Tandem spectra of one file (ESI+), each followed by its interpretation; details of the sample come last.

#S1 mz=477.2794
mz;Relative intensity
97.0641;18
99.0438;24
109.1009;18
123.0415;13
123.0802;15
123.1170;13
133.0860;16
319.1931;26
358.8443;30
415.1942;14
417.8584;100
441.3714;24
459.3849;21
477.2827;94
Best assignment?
By mass alone: 133.0860 C6H13O3+, 123.1170 C9H15+, 123.0802 C8H11O+, 109.1009 C8H13+, 99.0438 C5H7O2+. Retention 8.5 min.

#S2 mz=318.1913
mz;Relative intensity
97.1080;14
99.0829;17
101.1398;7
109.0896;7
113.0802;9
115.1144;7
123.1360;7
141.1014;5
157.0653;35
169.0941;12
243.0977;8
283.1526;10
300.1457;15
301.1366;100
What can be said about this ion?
Composition C15H28NO6+; not identified further. A better scan would help confirm this. Much of the strong signal is not assigned to this ion. Retention 8.6 min.

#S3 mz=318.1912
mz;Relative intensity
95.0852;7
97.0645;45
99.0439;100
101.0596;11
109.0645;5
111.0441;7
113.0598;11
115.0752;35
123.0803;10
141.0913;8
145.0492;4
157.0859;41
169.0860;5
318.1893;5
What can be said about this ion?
Likely formula C15H24O6 ([M+NH4]+, ion C15H28NO6+). (p = 0.87). Retention 8.8 min.
Chance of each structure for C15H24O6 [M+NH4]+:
- CC=COC1C(C2COC(C)(C)O2)OC2OC(C)(C)OC21, p=0.11
- none of these, p=0.89
Peak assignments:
- 318.1893: C15H28NO6+ precursor
- 169.0860: C9H13O3+
- 157.0859: C8H13O3+
- 145.0492: C6H9O4+
- 141.0913: C8H13O2+
- 123.0803: C8H11O+
- 115.0752: C6H11O2+
- 113.0598: C6H9O2+
- 111.0441: C6H7O2+
- 109.0645: C7H9O+
- 101.0596: C5H9O2+
- 99.0439: C5H7O2+
- 97.0645: C6H9O+
- 95.0852: C7H11+

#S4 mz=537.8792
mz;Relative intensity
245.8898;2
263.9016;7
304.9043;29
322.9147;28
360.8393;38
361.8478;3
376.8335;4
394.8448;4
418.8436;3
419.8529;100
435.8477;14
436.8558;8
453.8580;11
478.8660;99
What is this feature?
Likely inorganic or metal-containing ion. (p = 0.80). Retention 9.4 min.

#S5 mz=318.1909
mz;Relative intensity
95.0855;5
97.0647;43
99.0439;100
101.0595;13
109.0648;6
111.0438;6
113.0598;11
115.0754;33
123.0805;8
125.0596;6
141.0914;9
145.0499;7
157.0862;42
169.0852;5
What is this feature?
Likely formula C15H24O6 ([M+NH4]+, ion C15H28NO6+). (p = 0.87). Retention 9.0 min.
Chance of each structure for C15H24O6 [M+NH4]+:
- CC=COC1C(C2COC(C)(C)O2)OC2OC(C)(C)OC21, p=0.11
- none of these, p=0.89
Peak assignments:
- 169.0852: C9H13O3+
- 157.0862: C8H13O3+
- 145.0499: C6H9O4+
- 141.0914: C8H13O2+
- 125.0596: C7H9O2+
- 123.0805: C8H11O+
- 115.0754: C6H11O2+
- 113.0598: C6H9O2+
- 111.0438: C6H7O2+
- 109.0648: C7H9O+
- 101.0595: C5H9O2+
- 99.0439: C5H7O2+
- 97.0647: C6H9O+
- 95.0855: C7H11+

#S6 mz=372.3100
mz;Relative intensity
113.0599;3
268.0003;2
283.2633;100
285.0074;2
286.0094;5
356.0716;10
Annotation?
Best ion formula, uncertain: C21H42NO4+. A better scan would help confirm this. (p = 0.83). Retention 8.7 min.
Peak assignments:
- 283.2633: C18H35O2+ (C3H7NO2 lost)

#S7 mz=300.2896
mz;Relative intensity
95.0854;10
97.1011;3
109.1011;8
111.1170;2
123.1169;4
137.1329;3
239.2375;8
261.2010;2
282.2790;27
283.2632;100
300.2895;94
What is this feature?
[M+H]+ of C18H37NO2; probably Palmitoylethanolamide, CCCCCCCCCCCCCCCC(=O)NCCO or a near isomer. (p = 0.74). Retention 9.1 min.
Chance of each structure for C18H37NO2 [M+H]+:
- Palmitoylethanolamide, CCCCCCCCCCCCCCCC(=O)NCCO, p=0.74
- 2-aminoethyl hexadecanoate, CCCCCCCCCCCCCCCC(=O)OCCN, p=0.04
- none of these, p=0.22
Peak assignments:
- 300.2895: C18H38NO2+ precursor
- 283.2632: C18H35O2+ (NH3 lost)
- 282.2790: C18H36NO+ (H2O lost)
- 239.2375: C16H31O+ (C2H7NO lost)
- 123.1169: C9H15+
- 109.1011: C8H13+
- 95.0854: C7H11+

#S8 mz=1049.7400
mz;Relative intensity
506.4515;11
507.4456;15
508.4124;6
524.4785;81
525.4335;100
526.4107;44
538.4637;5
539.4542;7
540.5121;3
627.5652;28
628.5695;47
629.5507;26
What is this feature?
Best ion formula, uncertain: C52H109N2O14P2+. What was isolated is the M+2 isotope of that ion. Retention 9.2 min.

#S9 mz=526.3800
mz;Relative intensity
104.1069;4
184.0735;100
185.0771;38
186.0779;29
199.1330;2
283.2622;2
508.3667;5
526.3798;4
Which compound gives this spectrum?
Best ion formula, uncertain: C26H55NO7P+. What was isolated is the M+2 isotope of that ion. (p = 0.77). Retention 8.8 min.

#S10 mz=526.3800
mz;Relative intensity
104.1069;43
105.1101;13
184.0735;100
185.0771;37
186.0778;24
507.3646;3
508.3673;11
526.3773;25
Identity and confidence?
Best ion formula, uncertain: C26H55NO7P+. What was isolated is the M+2 isotope of that ion. (p = 0.77). Retention 9.1 min.

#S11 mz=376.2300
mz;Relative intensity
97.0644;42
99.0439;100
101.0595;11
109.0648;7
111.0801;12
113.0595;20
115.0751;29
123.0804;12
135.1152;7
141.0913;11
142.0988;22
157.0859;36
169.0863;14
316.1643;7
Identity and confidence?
Formula candidates: C16H35NNaO7+ 0.69. The first would be C16H35NO7 as [M+Na]+. Assuming C16H35NNaO7+: fragment formulas: 169.0863 C9H13O3+, 157.0859 C8H13O3+, 141.0913 C8H13O2+, 123.0804 C8H11O+, 115.0751 C6H11O2+, 113.0595 C6H9O2+, 111.0801 C7H11O+, 109.0648 C7H9O+, 101.0595 C5H9O2+, 99.0439 C5H7O2+, 97.0644 C6H9O+. Retention 8.9 min.

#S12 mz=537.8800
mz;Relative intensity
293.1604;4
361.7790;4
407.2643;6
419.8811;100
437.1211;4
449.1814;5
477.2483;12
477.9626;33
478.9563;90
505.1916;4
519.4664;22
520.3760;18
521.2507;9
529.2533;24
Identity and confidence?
Likely inorganic or metal-containing ion. A better scan would help confirm this. (p = 0.78). Retention 9.0 min.

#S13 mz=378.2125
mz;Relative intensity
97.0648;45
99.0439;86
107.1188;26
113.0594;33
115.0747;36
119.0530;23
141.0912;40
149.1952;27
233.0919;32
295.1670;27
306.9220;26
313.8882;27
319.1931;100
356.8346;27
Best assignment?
Best ion formula, uncertain: C17H32NO8+. The call may need more than this one scan. Retention 8.7 min.

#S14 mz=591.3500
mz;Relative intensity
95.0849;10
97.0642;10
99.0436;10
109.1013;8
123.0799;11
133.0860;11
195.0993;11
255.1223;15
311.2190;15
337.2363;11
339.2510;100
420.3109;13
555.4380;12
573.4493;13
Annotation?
By mass alone: 133.0860 C6H13O3+, 109.1013 C8H13+. Retention 8.6 min.

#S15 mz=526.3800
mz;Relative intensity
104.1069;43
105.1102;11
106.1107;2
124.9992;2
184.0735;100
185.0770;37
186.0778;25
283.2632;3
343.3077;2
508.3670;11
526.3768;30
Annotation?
Best ion formula, uncertain: C26H55NO7P+. What was isolated is the M+2 isotope of that ion. (p = 0.74). Retention 9.3 min.

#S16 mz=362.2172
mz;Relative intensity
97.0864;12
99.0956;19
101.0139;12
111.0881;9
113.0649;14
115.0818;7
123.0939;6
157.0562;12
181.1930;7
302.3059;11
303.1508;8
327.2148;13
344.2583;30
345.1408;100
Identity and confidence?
Composition C17H32NO7+; not identified further. A better scan would help confirm this. Retention 8.7 min.

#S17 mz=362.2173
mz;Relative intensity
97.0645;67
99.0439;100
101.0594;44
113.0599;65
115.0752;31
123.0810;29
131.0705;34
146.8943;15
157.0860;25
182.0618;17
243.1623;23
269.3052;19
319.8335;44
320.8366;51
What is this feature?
Composition C17H32NO7+; not identified further. A better scan would help confirm this. (p = 0.95). Retention 9.3 min.
Peak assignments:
- 243.1623: C16H21NO+•
- 157.0860: C8H13O3+
- 131.0705: C6H11O3+
- 123.0810: C8H11O+
- 115.0752: C6H11O2+
- 113.0599: C6H9O2+
- 101.0594: C5H9O2+
- 99.0439: C5H7O2+
- 97.0645: C6H9O+

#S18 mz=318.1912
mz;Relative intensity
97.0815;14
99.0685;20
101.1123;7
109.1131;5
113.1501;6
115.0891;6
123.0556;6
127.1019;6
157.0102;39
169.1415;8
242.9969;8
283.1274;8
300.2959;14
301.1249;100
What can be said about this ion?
Composition C15H28NO6+; not identified further. A better scan would help confirm this. Much of the strong signal is not assigned to this ion. Retention 8.8 min.

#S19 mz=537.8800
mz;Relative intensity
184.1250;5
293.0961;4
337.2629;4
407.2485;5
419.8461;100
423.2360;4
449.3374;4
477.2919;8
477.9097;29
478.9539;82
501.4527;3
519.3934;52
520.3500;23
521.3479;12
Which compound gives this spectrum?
Likely inorganic or metal-containing ion. A better scan would help confirm this. (p = 0.78). Retention 8.8 min.

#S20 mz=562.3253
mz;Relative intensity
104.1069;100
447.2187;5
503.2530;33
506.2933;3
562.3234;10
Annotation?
Tentatively the lipid LPC 18:0 (C26H54NO7P, [M+K]+). (p = 0.69). Retention 9.2 min.
Peak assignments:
- 562.3234: C26H54KNO7P+ precursor
- 503.2530: C23H45KO7P+ (C3H9N lost)
- 104.1069: C5H14NO+

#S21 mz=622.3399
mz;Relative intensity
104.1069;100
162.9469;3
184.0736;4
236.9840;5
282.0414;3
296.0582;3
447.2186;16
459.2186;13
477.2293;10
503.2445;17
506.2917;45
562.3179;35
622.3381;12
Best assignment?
Neutral losses: C2H4O2 to 562.3179. By mass alone: 104.1069 C5H14NO+. Retention 9.3 min.

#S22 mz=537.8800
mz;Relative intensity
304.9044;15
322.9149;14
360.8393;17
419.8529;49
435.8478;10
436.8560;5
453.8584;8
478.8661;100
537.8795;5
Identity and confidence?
Likely inorganic or metal-containing ion. (p = 0.80). Retention 9.0 min.

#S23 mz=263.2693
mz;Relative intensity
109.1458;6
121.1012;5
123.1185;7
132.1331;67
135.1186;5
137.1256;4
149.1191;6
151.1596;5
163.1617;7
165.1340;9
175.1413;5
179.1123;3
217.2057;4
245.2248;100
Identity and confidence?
Best ion formula, uncertain: C14H35N2O2+. A better scan would help confirm this. Much of the strong signal is not assigned to this ion. Retention 8.7 min.

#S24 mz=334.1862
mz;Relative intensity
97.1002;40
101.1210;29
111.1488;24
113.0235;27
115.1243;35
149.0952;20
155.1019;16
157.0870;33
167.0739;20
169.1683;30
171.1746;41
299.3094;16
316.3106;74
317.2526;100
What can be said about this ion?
Composition C15H28NO7+; not identified further. A better scan would help confirm this. Retention 8.7 min.

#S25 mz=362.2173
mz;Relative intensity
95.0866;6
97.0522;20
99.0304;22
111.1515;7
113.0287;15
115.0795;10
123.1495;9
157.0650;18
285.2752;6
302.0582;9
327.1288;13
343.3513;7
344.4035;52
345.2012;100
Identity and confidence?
Composition C17H32NO7+; not identified further. A better scan would help confirm this. Retention 9.3 min.

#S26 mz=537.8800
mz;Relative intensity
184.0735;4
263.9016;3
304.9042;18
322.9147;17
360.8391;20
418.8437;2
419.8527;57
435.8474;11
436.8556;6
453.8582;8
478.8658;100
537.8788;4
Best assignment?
Likely inorganic or metal-containing ion. (p = 0.80). Retention 8.8 min.

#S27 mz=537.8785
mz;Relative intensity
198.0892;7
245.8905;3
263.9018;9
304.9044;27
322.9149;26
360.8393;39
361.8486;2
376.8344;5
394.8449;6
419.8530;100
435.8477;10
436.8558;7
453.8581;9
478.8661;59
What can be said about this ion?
Likely inorganic or metal-containing ion. (p = 0.80). Retention 9.2 min.

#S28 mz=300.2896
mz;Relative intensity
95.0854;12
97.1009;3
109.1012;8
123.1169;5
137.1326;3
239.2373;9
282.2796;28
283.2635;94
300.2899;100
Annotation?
[M+H]+ of C18H37NO2; probably Palmitoylethanolamide, CCCCCCCCCCCCCCCC(=O)NCCO or a near isomer. (p = 0.75). Retention 8.9 min.
Chance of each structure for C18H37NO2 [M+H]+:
- Palmitoylethanolamide, CCCCCCCCCCCCCCCC(=O)NCCO, p=0.75
- 2-aminoethyl hexadecanoate, CCCCCCCCCCCCCCCC(=O)OCCN, p=0.04
- none of these, p=0.21
Peak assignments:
- 300.2899: C18H38NO2+ precursor
- 283.2635: C18H35O2+ (NH3 lost)
- 282.2796: C18H36NO+ (H2O lost)
- 239.2373: C16H31O+ (C2H7NO lost)
- 123.1169: C9H15+
- 109.1012: C8H13+
- 95.0854: C7H11+

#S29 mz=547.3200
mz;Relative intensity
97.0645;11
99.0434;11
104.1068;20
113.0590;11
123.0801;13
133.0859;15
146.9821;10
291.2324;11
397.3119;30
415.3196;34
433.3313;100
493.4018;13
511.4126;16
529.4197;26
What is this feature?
By mass alone: 133.0859 C6H13O3+, 104.1068 C5H14NO+, 97.0645 C6H9O+. Retention 8.6 min.

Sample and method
MS platform: LTQ Velos ETD
Study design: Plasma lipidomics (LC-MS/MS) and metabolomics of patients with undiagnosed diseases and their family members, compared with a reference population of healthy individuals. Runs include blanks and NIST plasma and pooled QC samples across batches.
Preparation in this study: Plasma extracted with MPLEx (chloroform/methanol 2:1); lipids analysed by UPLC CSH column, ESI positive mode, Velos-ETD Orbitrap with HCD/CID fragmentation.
Method: LC-MS/MS lipidomics, positive mode
Run type: pooled QC
Study: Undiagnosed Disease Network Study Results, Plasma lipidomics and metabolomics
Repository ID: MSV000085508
